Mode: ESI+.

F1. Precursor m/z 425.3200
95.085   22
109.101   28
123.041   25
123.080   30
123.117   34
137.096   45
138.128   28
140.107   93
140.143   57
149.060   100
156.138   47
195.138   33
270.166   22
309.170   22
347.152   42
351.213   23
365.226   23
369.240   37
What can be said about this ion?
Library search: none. Formula: undetermined. Fragments with one fitting formula: 140.143 C9H18N+, 138.128 C9H16N+, 123.117 C9H15+, 109.101 C8H13+, 95.085 C7H11+. Retention 9.7 min.

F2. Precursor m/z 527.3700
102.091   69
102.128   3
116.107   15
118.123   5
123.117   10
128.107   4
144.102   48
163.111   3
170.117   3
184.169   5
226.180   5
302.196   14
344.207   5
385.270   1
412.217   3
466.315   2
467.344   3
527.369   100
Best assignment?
C28H51N2O7+; most likely C28H50N2O7 as [M+H]+. No structure assigned. (p = 0.87). Retention 9.8 min.
Chance of each structure for C28H50N2O7 [M+H]+: CC(=O)OCCN1C(C)(C)CC(OC(=O)CCC(=O)OC2CC(C)(C)N(CCO)C(C)(C)C2)CC1(C)C (in silico) 13%; other 87%
Fragment ions: 527.369 C28H51N2O7+ precursor; 344.207 C17H30NO6+; 302.196 C15H28NO5+; 226.180 C13H24NO2+; 184.169 C11H22NO+; 163.111 C11H15O+; 144.102 C7H14NO2+; 128.107 C7H14NO+; 123.117 C9H15+; 118.123 C6H16NO+; 116.107 C6H14NO+; 102.128 C6H16N+; 102.091 C5H12NO+

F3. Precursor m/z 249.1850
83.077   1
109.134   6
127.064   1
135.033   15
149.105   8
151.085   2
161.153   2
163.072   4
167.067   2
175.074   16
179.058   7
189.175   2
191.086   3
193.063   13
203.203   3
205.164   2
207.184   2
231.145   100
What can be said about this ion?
Composition C16H25O2+; not identified further. A better scan would help confirm this. Some main peaks are unassigned, so the spectrum may be mixed. Retention 9.8 min.

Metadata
Organism: Homo sapiens
Acquired on: LTQ Orbitrap Velos
Preparation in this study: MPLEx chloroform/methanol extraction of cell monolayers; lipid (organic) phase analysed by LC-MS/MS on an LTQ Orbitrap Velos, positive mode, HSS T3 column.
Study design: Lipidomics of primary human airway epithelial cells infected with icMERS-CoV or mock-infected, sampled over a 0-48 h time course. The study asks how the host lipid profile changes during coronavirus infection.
Material: primary human airway epithelial cells
Treatment: mock infection
Method: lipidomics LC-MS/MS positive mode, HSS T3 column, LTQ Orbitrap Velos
Time: 36 h
Study: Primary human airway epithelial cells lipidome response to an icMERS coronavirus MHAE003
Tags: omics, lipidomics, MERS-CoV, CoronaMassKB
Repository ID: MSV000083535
